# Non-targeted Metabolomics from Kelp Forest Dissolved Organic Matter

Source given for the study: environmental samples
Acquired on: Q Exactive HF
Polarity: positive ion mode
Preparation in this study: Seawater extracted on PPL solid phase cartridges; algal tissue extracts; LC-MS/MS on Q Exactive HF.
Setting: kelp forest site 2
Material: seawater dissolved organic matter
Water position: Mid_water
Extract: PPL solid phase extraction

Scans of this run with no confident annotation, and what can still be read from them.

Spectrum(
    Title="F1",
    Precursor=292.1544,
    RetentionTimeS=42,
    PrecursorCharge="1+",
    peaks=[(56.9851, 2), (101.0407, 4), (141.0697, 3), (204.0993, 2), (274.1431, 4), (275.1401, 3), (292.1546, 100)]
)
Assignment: Best ion formula, uncertain: C16H22NO4+. A better scan would help confirm this.

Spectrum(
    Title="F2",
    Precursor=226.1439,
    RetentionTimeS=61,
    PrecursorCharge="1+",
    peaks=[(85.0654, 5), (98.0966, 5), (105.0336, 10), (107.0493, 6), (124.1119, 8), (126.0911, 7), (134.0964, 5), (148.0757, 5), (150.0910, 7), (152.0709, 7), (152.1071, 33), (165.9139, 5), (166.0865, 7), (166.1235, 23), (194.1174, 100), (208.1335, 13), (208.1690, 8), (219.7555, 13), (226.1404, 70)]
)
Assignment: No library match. No confident formula. Neutral losses: H2O to 208.1335, CH4O to 194.1174, C2H4O2 to 166.1235. Small ions: 166.1235 C10H16NO+, 152.1071 C9H14NO+, 152.0709 C8H10NO2+, 134.0964 C9H12N+, 107.0493 C7H7O+, 98.0966 C6H12N+.

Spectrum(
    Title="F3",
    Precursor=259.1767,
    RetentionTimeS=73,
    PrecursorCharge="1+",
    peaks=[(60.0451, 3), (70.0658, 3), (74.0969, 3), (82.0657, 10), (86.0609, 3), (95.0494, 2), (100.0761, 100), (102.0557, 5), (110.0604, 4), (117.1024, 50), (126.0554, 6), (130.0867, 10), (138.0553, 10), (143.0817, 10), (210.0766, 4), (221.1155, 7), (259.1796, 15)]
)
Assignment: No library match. Ranked ion formulas (unconfirmed): C11H23N4O3+ 0.76. If right, neutral C11H22N4O3, [M+H]+. If C11H23N4O3+: assigned ions: 143.0817 C6H11N2O2+, 138.0553 C7H8NO2+, 130.0867 C6H12NO2+, 126.0554 C6H8NO2+, 117.1024 C5H13N2O+, 110.0604 C6H8NO+, 102.0557 C4H8NO2+, 100.0761 C5H10NO+, 82.0657 C5H8N+.

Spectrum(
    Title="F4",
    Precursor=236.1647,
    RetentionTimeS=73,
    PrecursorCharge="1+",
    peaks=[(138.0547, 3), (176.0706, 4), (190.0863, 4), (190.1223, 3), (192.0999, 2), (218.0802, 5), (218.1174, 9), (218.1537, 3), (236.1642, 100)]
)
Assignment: Best ion formula, uncertain: C14H22NO2+. A better scan would help confirm this.

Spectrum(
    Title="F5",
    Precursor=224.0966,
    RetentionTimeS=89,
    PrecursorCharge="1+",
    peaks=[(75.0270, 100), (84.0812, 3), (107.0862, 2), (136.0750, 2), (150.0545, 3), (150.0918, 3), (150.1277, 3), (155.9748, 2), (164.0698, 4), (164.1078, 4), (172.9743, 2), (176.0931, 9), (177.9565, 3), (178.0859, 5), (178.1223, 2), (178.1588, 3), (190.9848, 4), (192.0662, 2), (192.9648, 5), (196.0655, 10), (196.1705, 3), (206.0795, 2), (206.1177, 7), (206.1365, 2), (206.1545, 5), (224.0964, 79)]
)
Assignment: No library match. No confident formula.

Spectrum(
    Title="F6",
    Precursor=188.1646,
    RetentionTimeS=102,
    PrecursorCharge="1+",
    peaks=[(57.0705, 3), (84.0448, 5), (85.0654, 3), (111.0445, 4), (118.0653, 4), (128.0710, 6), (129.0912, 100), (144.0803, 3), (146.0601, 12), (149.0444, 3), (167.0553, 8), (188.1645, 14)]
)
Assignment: Ion C10H22NO2+, likely [M]+ of C10H22NO2; structure open.
Peak assignments: 84.0448 = C4H6NO+ (loss of C6H16O); 129.0912 = C7H13O2+ (loss of C3H9N); 188.1645 = precursor

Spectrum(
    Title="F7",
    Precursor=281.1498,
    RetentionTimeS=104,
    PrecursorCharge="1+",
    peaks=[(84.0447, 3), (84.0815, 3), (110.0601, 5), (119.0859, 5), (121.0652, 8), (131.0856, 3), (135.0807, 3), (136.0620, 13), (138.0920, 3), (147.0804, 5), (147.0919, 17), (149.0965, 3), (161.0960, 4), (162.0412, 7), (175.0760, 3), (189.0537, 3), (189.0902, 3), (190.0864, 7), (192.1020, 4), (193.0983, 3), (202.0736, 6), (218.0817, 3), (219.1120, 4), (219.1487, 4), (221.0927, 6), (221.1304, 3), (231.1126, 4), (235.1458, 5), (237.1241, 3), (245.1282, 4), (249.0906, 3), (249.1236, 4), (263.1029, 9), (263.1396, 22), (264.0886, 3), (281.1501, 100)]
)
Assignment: Best ion formula, uncertain: C14H21N2O4+.
Peak assignments: 84.0447 = C4H6NO+ (loss of C10H15NO3); 84.0815 = C5H10N+ (loss of C9H11NO4); 110.0601 = C6H8NO+ (loss of C8H13NO3); 119.0859 = C9H11+ (loss of C5H10N2O4); 121.0652 = C8H9O+ (loss of C6H12N2O3); 131.0856 = C10H11+ (loss of C4H10N2O4); 135.0807 = C9H11O+ (loss of C5H10N2O3); 138.0920 = C8H12NO+ (loss of C6H9NO3); 147.0804 = C10H11O+ (loss of C4H10N2O3); 147.0919 = C9H11N2+ (loss of C5H10O4); 161.0960 = C11H13O+ (loss of C3H8N2O3); 175.0760 = C11H11O2+ (loss of C3H10N2O2); 190.0864 = C11H12NO2+ (loss of C3H9NO2); 192.1020 = C11H14NO2+ (loss of C3H7NO2); 193.0983 = C10H13N2O2+ (loss of C4H8O2); 202.0736 = C11H10N2O2+•; 218.0817 = C12H12NO3+ (loss of C2H9NO); 221.0927 = C11H13N2O3+ (loss of C3H8O); 231.1126 = C13H15N2O2+ (loss of CH6O2); 235.1458 = C13H19N2O2+ (loss of CH2O2); 237.1241 = C12H17N2O3+ (loss of C2H4O); 245.1282 = C14H17N2O2+ (loss of 2 H2O); 249.1236 = C13H17N2O3+ (loss of CH4O); 263.1396 = C14H19N2O3+ (loss of H2O); 281.1501 = precursor
Possible structures for C14H20N2O4 [M+H]+ (probability): CN(C)CCCN1CC23C=CC(O2)C(C(=O)O)C3C1=O, p=20%; something else, p=80%

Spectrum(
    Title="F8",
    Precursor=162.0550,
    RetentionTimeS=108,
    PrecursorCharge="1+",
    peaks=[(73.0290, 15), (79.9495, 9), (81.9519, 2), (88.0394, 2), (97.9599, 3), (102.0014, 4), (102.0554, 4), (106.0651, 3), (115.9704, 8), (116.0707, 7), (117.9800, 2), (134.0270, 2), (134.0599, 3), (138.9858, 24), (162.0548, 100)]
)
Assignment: Best ion formula, uncertain: C9H8NO2+.

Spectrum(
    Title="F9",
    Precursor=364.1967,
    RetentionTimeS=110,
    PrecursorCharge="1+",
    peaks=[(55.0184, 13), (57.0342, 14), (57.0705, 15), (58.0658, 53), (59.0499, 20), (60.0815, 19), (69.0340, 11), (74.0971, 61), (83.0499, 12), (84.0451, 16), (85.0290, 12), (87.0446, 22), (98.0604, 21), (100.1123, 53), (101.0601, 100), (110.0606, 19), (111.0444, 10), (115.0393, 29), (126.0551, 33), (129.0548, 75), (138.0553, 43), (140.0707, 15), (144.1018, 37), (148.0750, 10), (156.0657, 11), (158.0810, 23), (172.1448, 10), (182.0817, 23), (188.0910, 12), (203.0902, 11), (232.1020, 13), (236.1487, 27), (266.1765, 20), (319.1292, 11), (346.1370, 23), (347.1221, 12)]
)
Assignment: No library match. Ranked ion formulas (unconfirmed): C16H30NO8+ 0.56. If C16H30NO8+: assigned ions: 266.1765 C15H24NO3+, 182.0817 C9H12NO3+, 158.0810 C7H12NO3+, 156.0657 C7H10NO3+, 129.0548 C6H9O3+, 115.0393 C5H7O3+, 111.0444 C6H7O2+, 101.0601 C5H9O2+, 87.0446 C4H7O2+, 85.0290 C4H5O2+, 83.0499 C5H7O+, 69.0340 C4H5O+, 59.0499 C3H7O+, 57.0705 C4H9+, 57.0342 C3H5O+, 55.0184 C3H3O+.

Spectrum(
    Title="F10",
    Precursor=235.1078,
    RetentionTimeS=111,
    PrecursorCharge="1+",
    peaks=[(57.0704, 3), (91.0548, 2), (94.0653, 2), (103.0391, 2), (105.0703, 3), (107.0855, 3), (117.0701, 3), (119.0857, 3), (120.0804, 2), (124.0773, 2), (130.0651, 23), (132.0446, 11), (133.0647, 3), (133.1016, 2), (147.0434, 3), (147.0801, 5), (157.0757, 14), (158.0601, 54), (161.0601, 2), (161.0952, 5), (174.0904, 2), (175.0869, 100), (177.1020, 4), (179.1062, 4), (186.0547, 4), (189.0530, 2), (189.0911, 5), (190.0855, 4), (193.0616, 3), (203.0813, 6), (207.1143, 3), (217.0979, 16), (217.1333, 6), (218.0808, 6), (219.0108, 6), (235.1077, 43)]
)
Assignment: Ion C12H15N2O3+, likely [M+H]+ of C12H14N2O3; structure open.
Peak assignments: 130.0651 = C9H8N+ (loss of C3H7NO3); 132.0446 = C8H6NO+ (loss of C4H9NO2); 147.0801 = C10H11O+ (loss of C2H4N2O2); 157.0757 = C10H9N2+ (loss of C2H6O3); 158.0601 = C10H8NO+ (loss of C2H7NO2); 175.0869 = C10H11N2O+ (loss of C2H4O2); 177.1020 = C10H13N2O+ (loss of C2H2O2); 186.0547 = C11H8NO2+ (loss of CH7NO); 203.0813 = C11H11N2O2+ (loss of CH4O); 217.0979 = C12H13N2O2+ (loss of H2O); 235.1077 = precursor
Possible structures for C12H14N2O3 [M+H]+ (probability): COC(=O)C(N)CC1C(=O)Nc2ccccc21 (in silico), p=15%; COC(=O)CC1c2ccccc2NC(=O)C1N, p=5%; COC(=O)C1CC2c3ccccc3NOC2N1, p=5%; COC(=O)C1CC2(O)c3ccccc3NC2N1, p=5%; something else, p=70%

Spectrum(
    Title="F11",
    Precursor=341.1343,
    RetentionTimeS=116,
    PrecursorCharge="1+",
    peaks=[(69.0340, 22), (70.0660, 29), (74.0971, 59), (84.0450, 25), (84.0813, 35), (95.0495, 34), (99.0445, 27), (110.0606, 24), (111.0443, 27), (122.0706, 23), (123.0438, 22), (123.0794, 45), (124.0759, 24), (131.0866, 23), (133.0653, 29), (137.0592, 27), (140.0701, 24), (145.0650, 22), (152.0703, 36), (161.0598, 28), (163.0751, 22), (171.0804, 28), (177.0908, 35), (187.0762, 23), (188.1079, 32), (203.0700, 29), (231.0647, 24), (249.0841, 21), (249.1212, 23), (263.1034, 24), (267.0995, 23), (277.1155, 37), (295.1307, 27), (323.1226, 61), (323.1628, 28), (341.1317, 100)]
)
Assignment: Composition C15H21N2O7+; not identified further. Another ion of the same compound would help confirm this.
Peak assignments: 69.0340 = C4H5O+; 70.0660 = C4H8N+; 74.0971 = C4H12N+; 84.0450 = C4H6NO+; 84.0813 = C5H10N+; 95.0495 = C6H7O+; 99.0445 = C5H7O2+; 110.0606 = C6H8NO+; 111.0443 = C6H7O2+; 123.0438 = C7H7O2+; 124.0759 = C7H10NO+; 131.0866 = C10H11+; 133.0653 = C9H9O+; 137.0592 = C8H9O2+; 140.0701 = C7H10NO2+; 145.0650 = C10H9O+ (loss of C5H12N2O6); 152.0703 = C8H10NO2+ (loss of C7H11NO5); 161.0598 = C10H9O2+ (loss of C5H12N2O5); 163.0751 = C10H11O2+ (loss of C5H10N2O5); 171.0804 = C12H11O+ (loss of C3H10N2O6); 177.0908 = C11H13O2+ (loss of C4H8N2O5); 187.0762 = C12H11O2+ (loss of C3H10N2O5); 188.1079 = C12H14NO+ (loss of C3H7NO6); 203.0700 = C12H11O3+ (loss of C3H10N2O4); 263.1034 = C13H15N2O4+ (loss of C2H6O3); 295.1307 = C14H19N2O5+ (loss of CH2O2); 341.1317 = precursor

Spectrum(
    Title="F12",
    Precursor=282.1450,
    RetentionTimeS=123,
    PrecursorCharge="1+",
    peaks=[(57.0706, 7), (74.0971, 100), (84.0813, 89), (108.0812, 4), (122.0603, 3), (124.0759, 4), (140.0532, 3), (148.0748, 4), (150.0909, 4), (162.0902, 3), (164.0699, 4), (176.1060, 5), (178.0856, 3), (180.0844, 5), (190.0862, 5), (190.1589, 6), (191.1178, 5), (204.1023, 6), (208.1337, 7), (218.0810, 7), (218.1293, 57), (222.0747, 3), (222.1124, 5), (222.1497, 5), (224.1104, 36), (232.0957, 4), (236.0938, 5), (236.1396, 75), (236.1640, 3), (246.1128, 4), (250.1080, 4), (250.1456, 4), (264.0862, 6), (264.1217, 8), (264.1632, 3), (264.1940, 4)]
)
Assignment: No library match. Ranked ion formulas (unconfirmed): C13H20N3O4+ 0.96. If right, neutral C13H19N3O4, [M+H]+. If C13H20N3O4+: fragments: 236.1396 C12H18N3O2+, 222.1124 C12H16NO3+, 218.1293 C12H16N3O+, 218.0810 C12H12NO3+, 208.1337 C12H18NO2+, 204.1023 C12H14NO2+, 191.1178 C11H15N2O+, 190.0862 C11H12NO2+, 108.0812 C7H10N+, 84.0813 C5H10N+, 74.0971 C4H12N+, 57.0706 C4H9+. Neutral losses: CH2O2 to 236.1396, CH2O2 + H2O to 218.1293.

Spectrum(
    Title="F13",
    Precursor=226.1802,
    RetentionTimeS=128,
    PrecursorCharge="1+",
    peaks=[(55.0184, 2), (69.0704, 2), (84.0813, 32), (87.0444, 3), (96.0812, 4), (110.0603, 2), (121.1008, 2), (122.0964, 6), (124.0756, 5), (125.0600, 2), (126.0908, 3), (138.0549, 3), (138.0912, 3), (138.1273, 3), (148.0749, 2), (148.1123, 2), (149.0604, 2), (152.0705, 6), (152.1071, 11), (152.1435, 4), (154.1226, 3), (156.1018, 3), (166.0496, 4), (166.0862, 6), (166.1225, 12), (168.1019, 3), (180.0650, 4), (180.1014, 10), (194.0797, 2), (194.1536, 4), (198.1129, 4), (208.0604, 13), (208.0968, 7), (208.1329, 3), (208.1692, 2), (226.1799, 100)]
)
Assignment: Ion C13H24NO2+, likely [M+H]+ of C13H23NO2; structure open.
Peak assignments: 55.0184 = C3H3O+ (loss of C10H21NO); 69.0704 = C5H9+ (loss of C8H15NO2); 84.0813 = C5H10N+ (loss of C8H14O2); 87.0444 = C4H7O2+ (loss of C9H17N); 96.0812 = C6H10N+ (loss of C7H14O2); 110.0603 = C6H8NO+ (loss of C7H16O); 121.1008 = C9H13+ (loss of C4H11NO2); 122.0964 = C8H12N+ (loss of C5H12O2); 124.0756 = C7H10NO+ (loss of C6H14O); 125.0600 = C7H9O2+ (loss of C6H15N); 126.0908 = C7H12NO+ (loss of C6H12O); 138.0912 = C8H12NO+ (loss of C5H12O); 138.1273 = C9H16N+ (loss of C4H8O2); 148.1123 = C10H14N+ (loss of C3H10O2); 152.1071 = C9H14NO+ (loss of C4H10O); 152.1435 = C10H18N+ (loss of C3H6O2); 154.1226 = C9H16NO+ (loss of C4H8O); 156.1018 = C8H14NO2+ (loss of C5H10); 166.1225 = C10H16NO+ (loss of C3H8O); 168.1019 = C9H14NO2+ (loss of C4H10); 194.1536 = C12H20NO+ (loss of CH4O); 226.1799 = precursor

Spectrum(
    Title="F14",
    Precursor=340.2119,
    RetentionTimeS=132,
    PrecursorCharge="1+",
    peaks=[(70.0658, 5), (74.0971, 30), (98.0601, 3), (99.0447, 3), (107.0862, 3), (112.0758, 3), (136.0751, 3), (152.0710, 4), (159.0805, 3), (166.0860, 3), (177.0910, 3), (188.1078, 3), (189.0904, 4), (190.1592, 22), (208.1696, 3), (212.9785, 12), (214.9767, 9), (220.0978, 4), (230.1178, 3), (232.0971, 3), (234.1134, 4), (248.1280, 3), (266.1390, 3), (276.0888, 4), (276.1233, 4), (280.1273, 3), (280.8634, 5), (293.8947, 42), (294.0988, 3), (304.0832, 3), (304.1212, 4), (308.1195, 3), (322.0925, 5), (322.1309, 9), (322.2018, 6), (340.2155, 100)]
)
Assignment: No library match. No confident formula. Neutral losses: H2O to 322.2018. Small ions: 152.0710 C8H10NO2+, 112.0758 C6H10NO+, 107.0862 C8H11+, 99.0447 C5H7O2+, 98.0601 C5H8NO+, 74.0971 C4H12N+.

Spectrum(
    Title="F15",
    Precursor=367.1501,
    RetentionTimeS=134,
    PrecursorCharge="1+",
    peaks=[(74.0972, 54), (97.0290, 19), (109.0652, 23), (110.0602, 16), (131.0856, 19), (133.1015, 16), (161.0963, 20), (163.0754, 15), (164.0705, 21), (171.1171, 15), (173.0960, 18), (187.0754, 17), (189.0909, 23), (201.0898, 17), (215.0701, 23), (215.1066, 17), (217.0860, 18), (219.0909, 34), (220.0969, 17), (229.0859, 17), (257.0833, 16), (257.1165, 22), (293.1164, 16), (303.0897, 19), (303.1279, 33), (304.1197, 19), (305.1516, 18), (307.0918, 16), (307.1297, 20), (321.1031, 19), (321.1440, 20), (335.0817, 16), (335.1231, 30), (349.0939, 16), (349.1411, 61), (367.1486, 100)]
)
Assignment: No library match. No confident formula. Neutral losses: H2O to 349.1411, C2H4O2 to 307.1297, C8H13NO5 to 164.0705. Small ions: 171.1171 C13H15+, 161.0963 C11H13O+, 133.1015 C10H13+, 131.0856 C10H11+, 110.0602 C6H8NO+, 109.0652 C7H9O+, 97.0290 C5H5O2+.

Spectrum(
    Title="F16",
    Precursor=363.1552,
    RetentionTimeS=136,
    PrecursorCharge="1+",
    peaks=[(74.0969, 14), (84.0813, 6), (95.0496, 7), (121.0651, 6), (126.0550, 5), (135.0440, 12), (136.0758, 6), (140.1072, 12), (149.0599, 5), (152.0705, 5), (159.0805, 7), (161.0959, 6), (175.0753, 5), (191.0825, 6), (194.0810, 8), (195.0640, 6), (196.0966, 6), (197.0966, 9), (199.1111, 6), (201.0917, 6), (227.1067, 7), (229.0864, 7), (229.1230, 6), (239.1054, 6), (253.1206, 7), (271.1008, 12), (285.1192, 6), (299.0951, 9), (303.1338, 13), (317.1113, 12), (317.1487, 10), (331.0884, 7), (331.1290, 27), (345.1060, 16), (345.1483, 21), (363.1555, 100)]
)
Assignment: Best ion formula, uncertain: C18H23N2O6+.
Peak assignments: 74.0969 = C4H12N+; 84.0813 = C5H10N+; 95.0496 = C6H7O+; 121.0651 = C8H9O+; 126.0550 = C6H8NO2+; 135.0440 = C8H7O2+; 136.0758 = C8H10NO+; 140.1072 = C8H14NO+; 149.0599 = C9H9O2+; 152.0705 = C8H10NO2+; 159.0805 = C11H11O+; 161.0959 = C11H13O+; 175.0753 = C11H11O2+ (loss of C7H12N2O4); 191.0825 = C10H11N2O2+ (loss of C8H12O4); 194.0810 = C10H12NO3+ (loss of C8H11NO3); 196.0966 = C10H14NO3+ (loss of C8H9NO3); 197.0966 = C14H13O+ (loss of C4H10N2O5); 201.0917 = C13H13O2+ (loss of C5H10N2O4); 227.1067 = C15H15O2+ (loss of C3H8N2O4); 229.0864 = C14H13O3+ (loss of C4H10N2O3); 229.1230 = C15H17O2+ (loss of C3H6N2O4); 331.1290 = C17H19N2O5+ (loss of CH4O); 363.1555 = precursor
